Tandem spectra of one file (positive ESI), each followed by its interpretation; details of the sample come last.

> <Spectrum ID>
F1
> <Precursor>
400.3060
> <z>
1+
89.0598|37
93.0700|7 [C7H9+]
121.0649|54 [C8H9O+]
133.0860|20
165.0912|37 [C10H13O2+]
177.1126|5
209.1174|9 [C12H17O3+]
271.1543|100 [C14H23O5+]
311.2952|8 [C20H39O2+ loss of C2H3NO3]
383.2804|7 [C22H39O5+ loss of NH3]
-> [M+NH4]+ of C22H38O5, probably Triton X-45(n=4), CC(C)(C)CC(C)(C)c1ccc(OCCOCCOCCOCCO)cc1. Likely class: Benzene and substituted derivatives. Estimated probability 0.78. Observed at 637 s.
Candidates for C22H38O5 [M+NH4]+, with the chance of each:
78% Triton X-45(n=4), CC(C)(C)CC(C)(C)c1ccc(OCCOCCOCCOCCO)cc1
22% something else

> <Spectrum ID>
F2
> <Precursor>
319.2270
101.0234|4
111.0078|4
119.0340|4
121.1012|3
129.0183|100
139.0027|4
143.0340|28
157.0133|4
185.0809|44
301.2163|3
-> Ion formula C20H31O3+; adduct and structure open. A better scan would help confirm this. Some main peaks are unassigned, so the spectrum may be mixed. Observed at 591 s.

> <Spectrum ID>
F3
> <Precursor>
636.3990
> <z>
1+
85.1013|15 [C6H13+]
87.0443|7 [C4H7O2+]
89.0598|100 [C4H9O2+]
133.0860|52 [C6H13O3+]
177.1122|17 [C8H17O4+]
257.2476|9 [C16H33O2+]
301.2746|7 [C18H37O3+]
371.2291|10 [C16H35O9+]
539.4155|41 [C28H59O9+ loss of H3NO3S]
556.4417|19
-> [M+NH4]+ of C28H58O12S; probably CCCCCCCCCCCCOCCOCCOCCOCCOCCOCCOCCOCCOS(=O)(=O)O or a near isomer. Likely class: Organic sulfuric acids and derivatives. Estimated probability 0.71. Observed at 613 s.
Candidates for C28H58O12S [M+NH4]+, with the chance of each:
71% CCCCCCCCCCCCOCCOCCOCCOCCOCCOCCOCCOCCOS(=O)(=O)O
29% something else

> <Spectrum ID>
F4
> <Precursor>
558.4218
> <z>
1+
81.0701|7 [C6H9+]
95.0856|6 [C7H11+]
97.0649|6 [C6H9O+]
107.0856|6 [C8H11+]
109.1015|7 [C8H13+]
115.0753|22 [C6H11O2+]
117.0911|100 [C6H13O2+]
133.1014|7 [C10H13+]
175.1331|43 [C9H19O3+]
233.1749|20 [C12H25O4+]
-> Tentatively PPG (9), CC(O)COC(C)COC(C)COC(C)COC(C)COC(C)COC(C)COC(C)COC(C)CO (C27H56O10, [M+NH4]+). Estimated probability 0.61. Observed at 522 s.
Candidates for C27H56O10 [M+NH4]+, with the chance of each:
61% PPG (9), CC(O)COC(C)COC(C)COC(C)COC(C)COC(C)COC(C)COC(C)COC(C)CO
39% something else

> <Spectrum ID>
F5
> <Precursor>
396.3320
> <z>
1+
83.0858|3
85.1014|22 [C6H13+]
89.0598|100 [C4H9O2+]
133.0860|56 [C6H13O3+]
151.0967|4 [C6H15O4+]
177.1124|10 [C8H17O4+]
195.1228|3
229.2164|7
239.1491|25 [C10H23O6+]
379.3058|31 [C20H43O6+ loss of NH3]
-> Tentatively 2-[2-[2-[2-(2-decoxyethoxy)ethoxy]ethoxy]ethoxy]ethanol, CCCCCCCCCCOCCOCCOCCOCCOCCO or a related isomer (C20H42O6, [M+NH4]+). Likely class: Organooxygen compounds. Estimated probability 0.51. Observed at 628 s.
Candidates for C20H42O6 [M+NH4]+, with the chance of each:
51% 2-[2-[2-[2-(2-decoxyethoxy)ethoxy]ethoxy]ethoxy]ethanol, CCCCCCCCCCOCCOCCOCCOCCOCCO
6% CCCCC(C)CCCCOCCOCCOCCOCCOCCO
5% CCCCCCC(C)CCOCCOCCOCCOCCOCCO
4% CC(C)CCCCCCCOCCOCCOCCOCCOCCO
4% CCCCCC(C)CCCOCCOCCOCCOCCOCCO
30% something else

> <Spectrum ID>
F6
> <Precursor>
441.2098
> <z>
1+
81.0702|12 [C6H9+]
93.0700|10 [C7H9+]
95.0856|14 [C7H11+]
100.1121|10
107.0857|12 [C8H11+]
109.1013|11 [C8H13+]
119.0857|11 [C9H11+]
133.1014|10 [C10H13+]
381.1890|35 [C18H30NaO7+ loss of C2H4O2]
441.2103|100 [C20H34NaO9+ precursor]
-> C20H34NaO9+; most likely C20H34O9 as [M+Na]+. No structure assigned. A better scan would help confirm this. Estimated probability 0.80. Observed at 604 s.

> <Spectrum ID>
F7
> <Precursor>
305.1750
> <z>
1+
81.0701|28 [C6H9+]
95.0856|36 [C7H11+]
107.0856|31 [C8H11+]
119.0857|34 [C9H11+]
159.1171|25 [C12H15+]
228.1962|100
245.1541|33 [C16H21O2+ loss of C2H4O2]
259.1697|28 [C17H23O2+ loss of CH2O2]
287.1645|59 [C18H23O3+ loss of H2O]
305.1749|89 [C18H25O4+ precursor]
-> Ion formula C18H25O4+; adduct and structure open. Estimated probability 1.00. Observed at 520 s.

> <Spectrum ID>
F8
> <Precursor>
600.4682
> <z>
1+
85.1014|6 [C6H13+]
87.0442|7 [C4H7O2+]
89.0598|100 [C4H9O2+]
131.0703|3
133.0860|70 [C6H13O3+]
177.1123|18 [C8H17O4+]
221.1387|4
327.2023|2
371.2288|3
415.2544|19 [C18H39O10+]
-> [M+NH4]+ of C30H62O10; probably Polidocanol, CCCCCCCCCCCCOCCOCCOCCOCCOCCOCCOCCOCCOCCO or a near isomer. Estimated probability 0.86. Observed at 653 s.
Candidates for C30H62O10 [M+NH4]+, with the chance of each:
86% Polidocanol, CCCCCCCCCCCCOCCOCCOCCOCCOCCOCCOCCOCCOCCO
14% something else

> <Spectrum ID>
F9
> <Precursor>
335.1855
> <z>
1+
95.0856|50 [C7H11+]
107.0856|56 [C8H11+]
109.1013|47 [C8H13+]
145.1013|51 [C11H13+]
159.1171|49 [C12H15+]
257.1537|49 [C17H21O2+ loss of C2H6O3]
299.2009|60
317.1748|75 [C19H25O4+ loss of H2O]
317.2119|79
335.1852|100 [C19H27O5+ precursor]
-> Ion formula C19H27O5+; adduct and structure open. Estimated probability 1.00. Observed at 535 s.

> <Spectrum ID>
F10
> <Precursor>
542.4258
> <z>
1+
85.1013|48 [C6H13+]
87.0442|7 [C4H7O2+]
89.0598|100 [C4H9O2+]
117.0910|5 [C6H13O2+]
133.0860|64 [C6H13O3+]
177.1123|17 [C8H17O4+]
229.2164|5 [C14H29O2+]
243.2319|6 [C15H31O2+]
327.2017|11 [C14H31O8+]
525.4001|6 [C27H57O9+ loss of NH3]
-> Tentatively CCCCCCCCCCCOCCOCCOCCOCCOCCOCCOCCOCCO or a related isomer (C27H56O9, [M+NH4]+). Likely class: Organooxygen compounds. Estimated probability 0.50. Observed at 642 s.

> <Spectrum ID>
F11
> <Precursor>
350.3263
83.0857|6 [C6H11+]
85.1013|42 [C6H13+]
86.1046|16
87.0442|8 [C4H7O2+]
87.0806|5 [C5H11O+]
89.0598|100
90.0631|18
131.1068|10 [C7H15O2+]
229.2165|7
305.2689|7 [C17H37O4+ loss of C2H7N]
-> C19H44NO4+; most likely C19H40O4 as [M+NH4]+. No structure assigned. Estimated probability 0.89. Observed at 642 s.

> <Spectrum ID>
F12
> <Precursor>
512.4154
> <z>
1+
85.1013|78 [C6H13+]
87.0442|10 [C4H7O2+]
89.0598|100 [C4H9O2+]
117.0910|17 [C6H13O2+]
131.1067|9 [C7H15O2+]
133.0860|16 [C6H13O3+]
141.1638|11 [C10H21+]
185.1901|11 [C12H25O+]
229.2164|21 [C14H29O2+]
273.2425|25 [C16H33O3+]
-> Tentatively Dodecylheptaglycol, CCCCCCCCCCCCOCCOCCOCCOCCOCCOCCOCCO or a related isomer (C26H54O8, [M+NH4]+). Estimated probability 0.51. Observed at 647 s.

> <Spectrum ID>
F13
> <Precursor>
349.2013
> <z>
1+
107.0856|33 [C8H11+]
109.1013|28 [C8H13+]
119.0856|29 [C9H11+]
121.1012|27 [C9H13+]
285.1854|30 [C19H25O2+ loss of CH2O2 + H2O]
313.1803|27 [C20H25O3+ loss of 2 H2O]
317.2589|29
331.1912|49 [C20H27O4+ loss of H2O]
332.1937|100
349.2013|74 [C20H29O5+ precursor]
-> C20H29O5+; most likely C20H28O5 as [M+H]+. No structure assigned. Estimated probability 0.90. Observed at 546 s.

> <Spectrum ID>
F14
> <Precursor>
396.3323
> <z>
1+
81.0701|3
85.1014|22 [C6H13+]
89.0598|100 [C4H9O2+]
133.0860|58 [C6H13O3+]
151.0967|5 [C6H15O4+]
177.1124|10 [C8H17O4+]
195.1228|4
229.2163|6
239.1492|38 [C10H23O6+]
379.3058|28 [C20H43O6+ loss of NH3]
-> Tentatively 2-[2-[2-[2-(2-decoxyethoxy)ethoxy]ethoxy]ethoxy]ethanol, CCCCCCCCCCOCCOCCOCCOCCOCCO or a related isomer (C20H42O6, [M+NH4]+). Likely class: Organooxygen compounds. Estimated probability 0.50. Observed at 635 s.
Candidates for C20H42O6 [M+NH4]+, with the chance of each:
50% 2-[2-[2-[2-(2-decoxyethoxy)ethoxy]ethoxy]ethoxy]ethanol, CCCCCCCCCCOCCOCCOCCOCCOCCO
6% CCCCC(C)CCCCOCCOCCOCCOCCOCCO
5% CCCCCCC(C)CCOCCOCCOCCOCCOCCO
4% CC(C)CCCCCCCOCCOCCOCCOCCOCCO
4% CCCCCC(C)CCCOCCOCCOCCOCCOCCO
31% something else

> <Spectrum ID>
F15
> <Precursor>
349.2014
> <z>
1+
95.0856|37 [C7H11+]
107.0856|44 [C8H11+]
121.1012|49 [C9H13+]
163.1120|39 [C11H15O+]
171.1169|47 [C13H15+]
285.1854|47 [C19H25O2+ loss of CH2O2 + H2O]
313.1804|45 [C20H25O3+ loss of 2 H2O]
331.1911|69 [C20H27O4+ loss of H2O]
332.1931|48
349.2013|100 [C20H29O5+ precursor]
-> C20H29O5+; most likely C20H28O5 as [M+H]+. No structure assigned. Estimated probability 0.83. Observed at 553 s.

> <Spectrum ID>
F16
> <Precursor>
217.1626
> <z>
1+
77.0059|25 [C2H5OS+]
83.0857|11 [C6H11+]
85.1014|10 [C6H13+]
91.0213|20 [C3H7OS+]
97.1013|23 [C7H13+]
105.0371|11 [C4H9OS+]
111.1170|15 [C8H15+]
157.1015|8
199.1120|27
217.1622|100 [C12H25OS+ precursor]
-> C12H25OS+; most likely C12H24OS as [M+H]+. No structure assigned. A better scan would help confirm this. Estimated probability 0.79. Observed at 534 s.

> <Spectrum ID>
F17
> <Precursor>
217.1626
77.0059|31 [C2H5OS+]
83.0858|11 [C6H11+]
85.1014|12 [C6H13+]
91.0213|22 [C3H7OS+]
97.1013|20 [C7H13+]
105.0371|14 [C4H9OS+]
111.1169|12 [C8H15+]
157.1014|9
199.1120|24
217.1622|100 [C12H25OS+ precursor]
-> C12H25OS+; most likely C12H24OS as [M+H]+. No structure assigned. A better scan would help confirm this. Estimated probability 0.81. Observed at 528 s.

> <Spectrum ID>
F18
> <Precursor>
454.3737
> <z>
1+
83.0857|5 [C6H11+]
85.1013|38 [C6H13+]
87.0442|7 [C4H7O2+]
89.0598|100 [C4H9O2+]
131.1068|17 [C7H15O2+]
133.0860|17 [C6H13O3+]
229.2164|21 [C14H29O2+]
273.2423|5
287.2582|5
437.3475|9 [C23H49O7+ loss of NH3]
-> Tentatively CCCCCCCCCCCOCCOCCOCCOCCOCCOCCO or a related isomer (C23H48O7, [M+NH4]+). Estimated probability 0.51. Observed at 639 s.

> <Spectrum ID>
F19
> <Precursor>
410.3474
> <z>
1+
83.0857|6 [C6H11+]
85.1013|39 [C6H13+]
87.0442|6 [C4H7O2+]
89.0598|100
131.1067|10 [C7H15O2+]
133.0859|8
147.1016|4
177.1122|9
229.2163|20
393.3214|14 [C21H45O6+ loss of NH3]
-> Tentatively 2-[2-[2-[2-(2-undecoxyethoxy)ethoxy]ethoxy]ethoxy]ethanol, CCCCCCCCCCCOCCOCCOCCOCCOCCO or a related isomer (C21H44O6, [M+NH4]+). Likely class: Organooxygen compounds. Estimated probability 0.51. Observed at 639 s.

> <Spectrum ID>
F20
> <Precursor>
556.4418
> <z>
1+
85.1014|55 [C6H13+]
87.0442|6 [C4H7O2+]
89.0598|100 [C4H9O2+]
99.1169|5 [C7H15+]
133.0860|61 [C6H13O3+]
177.1124|22 [C8H17O4+]
199.2058|7 [C13H27O+]
257.2475|5 [C16H33O2+]
283.1754|12 [C12H27O7+]
371.2282|15 [C16H35O9+]
-> Tentatively Octaethylene glycol monododecyl ether, CCCCCCCCCCCCOCCOCCOCCOCCOCCOCCOCCOCCO or a related isomer (C28H58O9, [M+NH4]+). Estimated probability 0.57. Observed at 655 s.
Candidates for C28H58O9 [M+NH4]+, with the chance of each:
57% Octaethylene glycol monododecyl ether, CCCCCCCCCCCCOCCOCCOCCOCCOCCOCCOCCOCCO
43% something else

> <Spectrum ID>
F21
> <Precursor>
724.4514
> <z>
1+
85.1014|16 [C6H13+]
87.0443|8 [C4H7O2+]
89.0598|100 [C4H9O2+]
117.0911|10 [C6H13O2+]
133.0860|55 [C6H13O3+]
177.1124|17 [C8H17O4+]
257.2478|8 [C16H33O2+]
301.2739|6 [C18H37O3+]
627.4686|19 [C32H67O11+ loss of H3NO3S]
644.4948|20
-> Tentatively CCCCCCCCCCCCOCCOCCOCCOCCOCCOCCOCCOCCOCCOCCOS(=O)(=O)O or a related isomer (C32H66O14S, [M+NH4]+). Likely class: Organic sulfuric acids and derivatives. Estimated probability 0.66. Observed at 620 s.
Candidates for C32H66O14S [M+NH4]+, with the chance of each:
66% CCCCCCCCCCCCOCCOCCOCCOCCOCCOCCOCCOCCOCCOCCOS(=O)(=O)O
34% something else

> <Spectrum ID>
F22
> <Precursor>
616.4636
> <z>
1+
95.0857|5 [C7H11+]
97.0652|6 [C6H9O+]
99.0804|6 [C6H11O+]
101.0961|6 [C6H13O+]
115.0756|24 [C6H11O2+]
117.0912|100 [C6H13O2+]
119.0859|5 [C9H11+]
175.1332|42 [C9H19O3+]
233.1752|18 [C12H25O4+]
291.2165|4 [C15H31O5+]
-> [M+NH4]+ of C30H62O11; probably PPG (10), CC(O)COC(C)COC(C)COC(C)COC(C)COC(C)COC(C)COC(C)COC(C)COC(C)CO or a near isomer. Likely class: Organooxygen compounds. Estimated probability 0.86. Observed at 559 s.
Candidates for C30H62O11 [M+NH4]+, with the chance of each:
21% PPG (10), CC(O)COC(C)COC(C)COC(C)COC(C)COC(C)COC(C)COC(C)COC(C)COC(C)CO
79% something else

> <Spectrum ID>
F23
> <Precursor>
331.1908
81.0702|19 [C6H9+]
107.0857|29 [C8H11+]
121.1014|20 [C9H13+]
135.0806|38 [C9H11O+]
153.0912|27 [C9H13O2+]
171.1168|20 [C13H15+]
271.1703|20 [C18H23O2+ loss of C2H4O2]
285.1860|26 [C19H25O2+ loss of CH2O2]
313.1812|49
331.1916|100 [C20H27O4+ precursor]
-> Ion formula C20H27O4+; adduct and structure open. Estimated probability 1.00. Observed at 538 s.

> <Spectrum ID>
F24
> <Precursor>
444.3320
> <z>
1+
89.0598|68
121.0649|70 [C8H9O+]
133.0860|54
147.0805|11 [C10H11O+]
165.0912|46 [C10H13O2+]
209.1174|19 [C12H17O3+]
233.1902|17 [C16H25O+]
277.2165|18
315.1805|100 [C16H27O6+]
427.3057|27 [C24H43O6+ loss of NH3]
-> [M+NH4]+ of C24H42O6, probably CC(C)(C)CC(C)(C)c1ccc(OCCOCCOCCOCCOCCO)cc1. Estimated probability 0.77. Observed at 631 s.
Candidates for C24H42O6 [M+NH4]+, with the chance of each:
77% CC(C)(C)CC(C)(C)c1ccc(OCCOCCOCCOCCOCCO)cc1
23% something else

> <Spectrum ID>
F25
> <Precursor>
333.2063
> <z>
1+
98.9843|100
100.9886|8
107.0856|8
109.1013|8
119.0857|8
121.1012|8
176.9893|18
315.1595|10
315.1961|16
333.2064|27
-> Ion formula C20H29O4+; adduct and structure open. Some main peaks are unassigned, so the spectrum may be mixed. Observed at 567 s.

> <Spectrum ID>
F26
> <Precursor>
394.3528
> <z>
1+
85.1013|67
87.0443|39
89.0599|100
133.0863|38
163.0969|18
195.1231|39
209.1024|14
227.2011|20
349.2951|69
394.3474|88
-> Mass differences fit C2H7N to 349.2951. By mass alone: 163.0969 C7H15O4+, 133.0863 C6H13O3+, 89.0599 C4H9O2+, 87.0443 C4H7O2+, 85.1013 C6H13+. Commonly read as 133.0863 (polyethylene glycol unit), 89.0599 (polyethylene glycol unit), though other structures fit. Observed at 652 s.

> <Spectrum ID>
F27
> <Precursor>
424.3632
85.1014|25 [C6H13+]
89.0599|100
133.0861|70
151.0968|7 [C6H15O4+]
177.1124|12
195.1228|5 [C8H19O5+]
212.2376|4
239.1492|68 [C10H23O6+]
383.2042|13
407.3370|19 [C22H47O6+ loss of NH3]
-> [M+NH4]+ of C22H46O6; probably Laureth-5, CCCCCCCCCCCCOCCOCCOCCOCCOCCO or a near isomer. Likely class: Organooxygen compounds. Estimated probability 0.80. Observed at 644 s.
Candidates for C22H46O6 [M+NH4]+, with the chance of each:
80% Laureth-5, CCCCCCCCCCCCOCCOCCOCCOCCOCCO
20% something else

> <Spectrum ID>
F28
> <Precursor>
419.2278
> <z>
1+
111.0077|4 [C5H3O3+]
115.0754|31 [C6H11O2+]
129.0183|100 [C5H5O4+]
139.0026|10
157.0133|17 [C6H5O5+]
185.0809|45 [C9H13O4+]
217.0346|4
259.1541|3
-> Tentatively CCCCOC(=O)COC(=O)CC(O)(CC(=O)OCCCC)C(=O)OCCCC or a related isomer (C20H34O9, [M+H]+). Likely class: Carboxylic acids and derivatives. Estimated probability 0.51. Observed at 597 s.

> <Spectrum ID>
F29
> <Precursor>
394.3527
85.1013|81 [C6H13+]
89.0598|77
99.1169|12 [C7H15+]
133.0860|30
141.1638|17 [C10H21+]
185.1902|14 [C12H25O+]
229.2164|13
273.2426|27
349.2952|100 [C19H41O5+ loss of C2H7N]
394.3531|19 [C21H48NO5+ precursor]
-> C21H48NO5+; most likely C21H44O5 as [M+NH4]+. No structure assigned. A better scan would help confirm this. Estimated probability 0.84. Observed at 640 s.

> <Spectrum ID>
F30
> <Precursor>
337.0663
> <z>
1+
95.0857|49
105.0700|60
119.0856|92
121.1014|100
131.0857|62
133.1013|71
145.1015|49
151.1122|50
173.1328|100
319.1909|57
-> By mass alone: 133.1013 C10H13+, 131.0857 C10H11+, 121.1014 C9H13+, 119.0856 C9H11+, 105.0700 C8H9+, 95.0857 C7H11+. Observed at 539 s.

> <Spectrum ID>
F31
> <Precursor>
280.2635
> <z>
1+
81.0701|85 [C6H9+]
83.0857|43 [C6H11+]
95.0856|100 [C7H11+]
97.1012|37 [C7H13+]
109.1013|69 [C8H13+]
133.1012|38 [C10H13+]
149.0235|44
150.0268|40
245.2265|60 [C18H29+ loss of H2O + NH3]
263.2371|52 [C18H31O+ loss of NH3]
-> Probably FA 18:2 amide, C18H33NO, as [M+H]+. Estimated probability 0.78. Observed at 641 s.

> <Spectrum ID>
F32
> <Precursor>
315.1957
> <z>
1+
95.0856|24 [C7H11+]
107.0857|28 [C8H11+]
109.1013|23 [C8H13+]
119.0857|23 [C9H11+]
145.1014|25 [C11H13+]
159.1170|21 [C12H15+]
171.1171|21 [C13H15+]
254.2482|90
297.1851|62 [C20H25O2+ loss of H2O]
315.1960|100 [C20H27O3+ precursor]
-> Ion formula C20H27O3+; adduct and structure open. Estimated probability 0.99. Observed at 560 s.

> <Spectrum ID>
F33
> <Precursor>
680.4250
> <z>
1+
85.1013|17 [C6H13+]
87.0442|7 [C4H7O2+]
89.0598|100 [C4H9O2+]
117.0911|8 [C6H13O2+]
133.0860|55 [C6H13O3+]
177.1123|18 [C8H17O4+]
257.2477|9 [C16H33O2+]
301.2737|6 [C18H37O3+]
583.4418|25 [C30H63O10+ loss of H3NO3S]
600.4691|19
-> Tentatively CCCCCCCCCCCCOCCOCCOCCOCCOCCOCCOCCOCCOCCOS(=O)(=O)O or a related isomer (C30H62O13S, [M+NH4]+). Likely class: Organic sulfuric acids and derivatives. Estimated probability 0.54. Observed at 616 s.
Candidates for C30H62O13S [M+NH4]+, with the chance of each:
54% CCCCCCCCCCCCOCCOCCOCCOCCOCCOCCOCCOCCOCCOS(=O)(=O)O
46% something else

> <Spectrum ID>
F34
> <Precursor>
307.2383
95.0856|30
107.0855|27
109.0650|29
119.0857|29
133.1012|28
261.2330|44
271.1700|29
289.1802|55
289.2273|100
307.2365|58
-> Mass differences fit H2O to 289.2273, CH2O2 to 261.2330. By mass alone: 133.1012 C10H13+, 119.0857 C9H11+, 109.0650 C7H9O+, 107.0855 C8H11+, 95.0856 C7H11+. Observed at 561 s.

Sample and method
Source given for the study: environmental samples
Mass spectrometer: Q Exactive
Study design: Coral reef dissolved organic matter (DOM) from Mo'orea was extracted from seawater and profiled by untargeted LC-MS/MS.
Method: Q Exactive LC-MS/MS, PPL extract
Material: seawater DOM (PPL extract)
Setting: coral reef, Mo'orea
Title: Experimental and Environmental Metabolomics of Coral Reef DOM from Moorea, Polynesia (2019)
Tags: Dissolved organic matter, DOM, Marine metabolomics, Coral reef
